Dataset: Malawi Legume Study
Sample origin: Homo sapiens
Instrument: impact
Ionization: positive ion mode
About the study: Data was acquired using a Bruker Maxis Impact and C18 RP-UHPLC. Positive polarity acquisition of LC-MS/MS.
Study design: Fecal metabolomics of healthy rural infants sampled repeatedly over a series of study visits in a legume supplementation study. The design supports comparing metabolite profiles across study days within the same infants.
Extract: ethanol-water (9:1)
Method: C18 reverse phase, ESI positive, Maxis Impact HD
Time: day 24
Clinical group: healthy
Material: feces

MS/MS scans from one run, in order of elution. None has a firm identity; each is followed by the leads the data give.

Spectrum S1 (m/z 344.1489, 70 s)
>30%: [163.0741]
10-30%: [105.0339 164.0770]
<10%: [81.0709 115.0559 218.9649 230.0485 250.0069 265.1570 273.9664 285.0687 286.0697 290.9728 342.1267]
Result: Candidate ion formulas, none certain: C19H22NO5+ (55% of fragment height). Assuming C19H22NO5+: fragment formulas: 163.0741 C10H11O2+, 105.0339 C7H5O+.

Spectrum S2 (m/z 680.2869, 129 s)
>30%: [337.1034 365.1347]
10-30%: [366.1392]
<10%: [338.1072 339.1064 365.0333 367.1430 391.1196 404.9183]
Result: Candidate ion formulas, none certain: C40H42NO9+ (76% of fragment height).

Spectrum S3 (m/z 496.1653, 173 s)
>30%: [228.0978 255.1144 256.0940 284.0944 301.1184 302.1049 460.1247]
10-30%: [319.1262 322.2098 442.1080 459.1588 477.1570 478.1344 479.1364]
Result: Losses from the precursor: NH3 to 479.1364.

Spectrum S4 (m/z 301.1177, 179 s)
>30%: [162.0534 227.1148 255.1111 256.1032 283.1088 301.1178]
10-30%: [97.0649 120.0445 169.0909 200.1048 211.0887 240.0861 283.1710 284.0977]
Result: Ion C16H17N2O4+, likely [M+H]+ of C16H16N2O4; structure open.

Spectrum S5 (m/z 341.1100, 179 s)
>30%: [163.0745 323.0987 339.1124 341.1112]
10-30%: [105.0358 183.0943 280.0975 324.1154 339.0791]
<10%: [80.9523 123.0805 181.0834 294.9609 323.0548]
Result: Ion C16H18N2NaO5+, likely [M+Na]+ of C16H18N2O5; structure open. This ion alone may not settle the call. Confidence 0.71.
Peak formulas, by exact mass: 341.1112 C16H18N2NaO5+ (precursor) | 323.0987 C16H16N2NaO4+ (H2O lost) | 163.0745 C10H11O2+ (C6H7N2NaO3 lost) | 123.0805 C8H11O+

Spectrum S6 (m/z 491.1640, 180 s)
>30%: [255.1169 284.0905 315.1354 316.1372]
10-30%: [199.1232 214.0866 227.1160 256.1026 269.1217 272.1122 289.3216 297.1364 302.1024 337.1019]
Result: No annotation.

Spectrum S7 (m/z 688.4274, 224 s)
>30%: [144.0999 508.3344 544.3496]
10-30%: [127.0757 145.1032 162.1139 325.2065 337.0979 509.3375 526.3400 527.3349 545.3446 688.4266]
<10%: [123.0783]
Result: The ion is C35H62NO12+.

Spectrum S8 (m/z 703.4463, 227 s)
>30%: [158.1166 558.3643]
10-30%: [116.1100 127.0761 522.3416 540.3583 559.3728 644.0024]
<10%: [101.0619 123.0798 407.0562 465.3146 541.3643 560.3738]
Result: By mass alone: 127.0761 C7H11O2+.

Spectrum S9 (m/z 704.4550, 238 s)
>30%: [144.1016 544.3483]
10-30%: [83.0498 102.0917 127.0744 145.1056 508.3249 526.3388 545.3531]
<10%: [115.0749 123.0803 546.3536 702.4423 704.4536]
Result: Ion formula probably C36H66NO12+. Confidence 0.51.
Peak formulas, by exact mass: 704.4536 C36H66NO12+ (precursor) | 544.3483 C28H50NO9+ (C8H16O3 lost) | 526.3388 C28H48NO8+ (C8H18O4 lost) | 144.1016 C7H14NO2+ | 127.0744 C7H11O2+ | 123.0803 C8H11O+ | 115.0749 C6H11O2+ | 102.0917 C5H12NO+ | 83.0498 C5H7O+

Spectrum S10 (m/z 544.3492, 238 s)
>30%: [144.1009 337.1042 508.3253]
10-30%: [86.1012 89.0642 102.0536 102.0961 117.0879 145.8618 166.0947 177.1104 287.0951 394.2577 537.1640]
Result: Ion formula probably C28H50NO9+.

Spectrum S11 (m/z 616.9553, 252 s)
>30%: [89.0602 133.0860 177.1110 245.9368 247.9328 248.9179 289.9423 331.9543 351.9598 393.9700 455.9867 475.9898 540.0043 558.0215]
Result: By mass alone: 89.0602 C4H9O2+.

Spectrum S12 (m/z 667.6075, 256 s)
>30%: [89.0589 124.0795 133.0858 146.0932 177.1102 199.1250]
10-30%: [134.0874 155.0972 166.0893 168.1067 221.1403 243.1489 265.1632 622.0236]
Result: By mass alone: 89.0589 C4H9O2+.

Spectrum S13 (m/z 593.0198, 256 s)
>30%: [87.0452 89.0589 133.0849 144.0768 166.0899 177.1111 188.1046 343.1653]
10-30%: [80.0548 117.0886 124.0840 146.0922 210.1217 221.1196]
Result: By mass alone: 89.0589 C4H9O2+, 87.0452 C4H7O2+.

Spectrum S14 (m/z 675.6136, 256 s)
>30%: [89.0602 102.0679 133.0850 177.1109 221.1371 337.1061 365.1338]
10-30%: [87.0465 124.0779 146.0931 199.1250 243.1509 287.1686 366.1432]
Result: Ion formula probably C40H83O7+. Likely class: Organooxygen compounds. Confidence 0.59.

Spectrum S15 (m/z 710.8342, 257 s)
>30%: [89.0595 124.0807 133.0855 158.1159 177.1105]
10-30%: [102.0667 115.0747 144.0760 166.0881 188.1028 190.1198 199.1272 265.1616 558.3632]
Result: By mass alone: 144.0760 C5H10N3O2+, 89.0595 C4H9O2+.

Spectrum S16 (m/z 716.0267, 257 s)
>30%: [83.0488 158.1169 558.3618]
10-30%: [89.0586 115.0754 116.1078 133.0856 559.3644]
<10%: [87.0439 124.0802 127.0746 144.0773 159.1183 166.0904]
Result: By mass alone: 116.1078 C6H14NO+, 89.0586 C4H9O2+, 87.0439 C4H7O2+.

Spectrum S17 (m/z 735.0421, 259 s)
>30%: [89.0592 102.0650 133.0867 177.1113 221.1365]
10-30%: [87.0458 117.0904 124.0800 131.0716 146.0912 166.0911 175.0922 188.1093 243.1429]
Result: By mass alone: 146.0912 C5H12N3O2+, 102.0650 C3H8N3O+, 89.0592 C4H9O2+.

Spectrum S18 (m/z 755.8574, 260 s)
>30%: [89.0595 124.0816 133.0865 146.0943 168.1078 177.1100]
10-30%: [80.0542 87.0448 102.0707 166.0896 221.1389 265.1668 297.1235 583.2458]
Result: By mass alone: 89.0595 C4H9O2+, 87.0448 C4H7O2+.

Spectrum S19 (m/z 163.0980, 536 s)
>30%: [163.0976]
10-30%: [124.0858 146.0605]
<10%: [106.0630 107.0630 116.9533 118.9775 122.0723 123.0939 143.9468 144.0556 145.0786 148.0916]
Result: Ion formula probably C8H11N4+. This spectrum alone may not be enough to confirm it.

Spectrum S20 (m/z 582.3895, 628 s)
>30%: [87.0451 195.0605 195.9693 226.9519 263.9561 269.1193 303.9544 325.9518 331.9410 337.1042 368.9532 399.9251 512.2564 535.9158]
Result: By mass alone: 87.0451 C4H7O2+.
